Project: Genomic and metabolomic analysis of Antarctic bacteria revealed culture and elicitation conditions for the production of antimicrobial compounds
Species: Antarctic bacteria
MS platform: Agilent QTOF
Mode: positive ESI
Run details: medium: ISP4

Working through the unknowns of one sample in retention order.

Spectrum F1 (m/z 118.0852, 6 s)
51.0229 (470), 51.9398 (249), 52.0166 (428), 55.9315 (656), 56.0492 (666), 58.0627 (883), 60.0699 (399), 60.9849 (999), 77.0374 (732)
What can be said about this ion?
Composition C5H12NO2+; not identified further. A better scan would help confirm this. Some main peaks are unassigned, so the spectrum may be mixed.

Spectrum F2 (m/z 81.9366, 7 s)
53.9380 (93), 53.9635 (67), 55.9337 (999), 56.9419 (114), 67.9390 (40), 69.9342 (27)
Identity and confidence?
Reads as inorganic or metal-containing ion. (p = 0.80)

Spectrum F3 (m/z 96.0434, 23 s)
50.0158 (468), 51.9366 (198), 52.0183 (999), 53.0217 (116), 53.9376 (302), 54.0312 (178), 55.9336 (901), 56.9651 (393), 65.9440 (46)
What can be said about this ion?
Composition C5H6NO+; not identified further. A better scan would help confirm this. Some main peaks are unassigned, so the spectrum may be mixed.

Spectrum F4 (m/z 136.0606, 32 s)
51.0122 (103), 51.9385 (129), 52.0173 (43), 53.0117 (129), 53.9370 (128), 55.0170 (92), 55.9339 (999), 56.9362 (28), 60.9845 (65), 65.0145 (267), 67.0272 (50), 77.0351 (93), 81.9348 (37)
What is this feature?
Tentative composition C5H6N5+. Some main peaks are unassigned, so the spectrum may be mixed.

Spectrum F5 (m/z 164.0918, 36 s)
51.0212 (55, C4H3+), 52.0195 (92, C3H2N+), 53.0144 (268, C2HN2+), 53.0242 (117), 54.0215 (226), 55.0271 (168), 55.0409 (111), 55.9318 (104), 56.0454 (93), 65.0130 (250, C3HN2+ (C4H9N3 lost)), 66.0205 (999), 67.0197 (65), 68.0488 (174, C4H6N+ (C3H4N4 lost)), 69.0438 (92, C3H5N2+ (C4H5N3 lost)), 78.0173 (73), 79.0279 (384, C4H3N2+ (C3H7N3 lost)), 80.0210 (123), 80.0362 (279), 92.0208 (49), 93.0367 (51), 94.0585 (113), 119.0310 (37), 119.9040 (52), 132.8998 (87)
Best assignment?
Likely 6-dimethylaminopurine, CN(C)c1ncnc2nc[nH]c12 (C7H9N5, [M+H]+). (p = 0.81).
Ranked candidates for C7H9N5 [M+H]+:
- 6-dimethylaminopurine, CN(C)c1ncnc2nc[nH]c12 0.81
- something else 0.19

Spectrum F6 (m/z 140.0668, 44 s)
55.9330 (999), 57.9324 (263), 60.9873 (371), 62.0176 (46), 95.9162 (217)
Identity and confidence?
Tentative composition C5H11NNaO2+. Another ion of the same compound would help confirm this. Some main peaks are unassigned, so the spectrum may be mixed.

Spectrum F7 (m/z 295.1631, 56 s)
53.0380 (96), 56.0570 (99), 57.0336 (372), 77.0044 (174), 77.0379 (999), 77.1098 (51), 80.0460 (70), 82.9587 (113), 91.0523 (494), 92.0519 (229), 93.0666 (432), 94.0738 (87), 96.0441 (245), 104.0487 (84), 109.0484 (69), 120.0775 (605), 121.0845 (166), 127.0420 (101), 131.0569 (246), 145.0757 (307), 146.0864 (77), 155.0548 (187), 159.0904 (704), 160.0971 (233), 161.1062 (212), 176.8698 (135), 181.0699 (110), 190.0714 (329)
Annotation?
Low-mass fragments fit 121.0845 C5H13O3+, 57.0336 C3H5O+. Formula candidates: C15H23N2O4+ (score 0.36, explains 78%). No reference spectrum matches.

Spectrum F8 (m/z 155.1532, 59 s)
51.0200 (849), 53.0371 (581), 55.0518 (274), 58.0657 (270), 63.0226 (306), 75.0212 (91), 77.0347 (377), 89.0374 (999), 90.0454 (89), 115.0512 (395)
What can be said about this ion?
Composition C9H19N2+; not identified further. A better scan would help confirm this. Some main peaks are unassigned, so the spectrum may be mixed.

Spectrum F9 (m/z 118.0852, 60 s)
51.0220 (41, C4H3+ (CH9NO2 lost)), 58.0655 (999, C3H8N+ (C2H4O2 lost)), 63.9253 (137)
Best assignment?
Composition C5H12NO2+; not identified further. (p = 0.97)

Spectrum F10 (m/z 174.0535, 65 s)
51.0230 (999, C4H3+), 52.0235 (213), 53.0370 (85, C4H5+), 55.0144 (246), 55.9324 (74), 55.9801 (69), 64.0158 (119), 65.0367 (30), 75.0176 (180), 76.0309 (72), 81.9542 (60), 89.0402 (126), 91.0515 (115), 130.0582 (27)
Which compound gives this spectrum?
Tentative composition C10H8NO2+. A better scan would help confirm this. (p = 0.84)

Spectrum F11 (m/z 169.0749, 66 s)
50.0167 (31), 51.0211 (207, C4H3+), 52.0270 (181), 54.0316 (102), 55.0296 (28), 55.0529 (157), 56.0347 (31), 58.9590 (45), 62.0122 (49), 63.0224 (959, C5H3+), 64.0259 (279), 65.0381 (572, C5H5+), 66.0403 (90), 71.0574 (31), 74.0167 (131), 75.0236 (56), 77.0377 (130, C6H5+ (C5H4N2 lost)), 82.9395 (55), 87.0210 (151), 88.0291 (363), 89.0372 (999, C7H5+ (C4H4N2 lost)), 90.0406 (52), 91.0373 (89), 91.0525 (30), 99.0052 (93), 102.0423 (70), 113.0373 (243, C9H5+ (C2H4N2 lost)), 114.0315 (82), 114.0479 (135), 115.0517 (137), 116.0545 (33), 117.0514 (26), 140.0490 (309, C10H6N+ (CH3N lost)), 141.0527 (60)
Annotation?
Tentatively Norharman, c1ccc2c(c1)[nH]c1cnccc12 (C11H8N2, [M+H]+). (p = 0.52).
Ranked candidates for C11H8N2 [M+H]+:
- Norharman, c1ccc2c(c1)[nH]c1cnccc12 0.52
- C1=Cc2c[nH]c3cccc(c23)C=N1 0.04
- something else 0.44

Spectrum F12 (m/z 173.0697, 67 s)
50.0149 (132), 51.0225 (999, C4H3+), 52.0299 (29), 54.0349 (558, C3H4N+), 64.0171 (75, C4H2N+), 64.0297 (61), 66.9609 (151), 69.9735 (213), 75.0208 (128), 76.0155 (408), 77.0382 (124, C6H5+ (C4H4N2O lost)), 91.0491 (324), 129.0570 (66)
Best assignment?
C10H9N2O+; most likely C10H8N2O as [M+H]+. No structure assigned. A better scan would help confirm this. (p = 0.78)

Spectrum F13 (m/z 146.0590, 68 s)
50.0132 (244), 51.0225 (999, C4H3+ (C5H5NO lost)), 52.0221 (31), 63.0210 (196), 64.0304 (61), 65.0359 (233), 66.0384 (75), 73.0063 (73), 74.0188 (28), 75.0204 (176), 76.0237 (71), 77.0340 (64), 78.0326 (35), 89.0374 (60, C7H5+ (C2H3NO lost)), 90.0435 (63)
What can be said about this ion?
Composition C9H8NO+; not identified further. A better scan would help confirm this. (p = 0.98)

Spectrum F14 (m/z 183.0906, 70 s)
50.0143 (48), 51.0220 (216, C4H3+), 52.0295 (30), 54.0340 (141, C3H4N+), 62.0142 (175), 63.0219 (973, C5H3+), 64.0236 (142), 65.0367 (288, C5H5+), 71.9894 (53), 75.0228 (189), 77.0383 (210, C6H5+), 78.0414 (44), 79.0443 (43), 86.0158 (44), 87.0201 (191), 88.0172 (84), 88.0293 (127), 89.0379 (999, C7H5+ (C5H6N2 lost)), 90.0389 (334), 98.0121 (37), 101.0354 (108), 103.0464 (53), 112.0371 (46), 113.0386 (155, C9H5+ (C3H6N2 lost)), 114.0373 (190), 115.0521 (604), 125.0390 (42), 127.0524 (178, C10H7+ (C2H4N2 lost)), 128.0592 (56), 129.0511 (29), 139.0500 (59), 140.0492 (154, C10H6N+ (C2H5N lost)), 140.0674 (57), 152.0428 (48), 154.0577 (65), 179.0801 (30)
What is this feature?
Tentatively Harman, Cc1nccc2c1[nH]c1ccccc12 (C12H10N2, [M+H]+). (p = 0.52).
Ranked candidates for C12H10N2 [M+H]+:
- Harman, Cc1nccc2c1[nH]c1ccccc12 0.52
- Marinoquinoline A, Cc1nc2ccccc2c2cc[nH]c12 0.03
- something else 0.45

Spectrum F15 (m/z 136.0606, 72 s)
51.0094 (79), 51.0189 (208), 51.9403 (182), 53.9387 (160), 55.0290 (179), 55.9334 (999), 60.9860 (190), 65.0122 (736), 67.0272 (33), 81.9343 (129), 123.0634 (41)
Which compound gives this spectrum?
Tentative composition C5H6N5+. Some main peaks are unassigned, so the spectrum may be mixed.

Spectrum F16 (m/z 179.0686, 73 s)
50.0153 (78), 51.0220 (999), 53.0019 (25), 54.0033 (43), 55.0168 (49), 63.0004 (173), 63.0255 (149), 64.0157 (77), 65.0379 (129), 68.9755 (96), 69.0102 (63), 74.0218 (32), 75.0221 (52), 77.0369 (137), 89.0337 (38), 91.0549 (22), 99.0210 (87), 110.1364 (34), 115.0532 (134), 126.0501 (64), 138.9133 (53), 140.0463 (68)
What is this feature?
Precursor loses CH2O2 + H2O to 115.0532. Formula candidates: C10H11O3+ (score 0.83, explains 58%). Assuming C10H11O3+: peaks explained: 115.0532 C9H7+, 77.0369 C6H5+, 65.0379 C5H5+, 55.0168 C3H3O+, 51.0220 C4H3+. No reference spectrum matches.
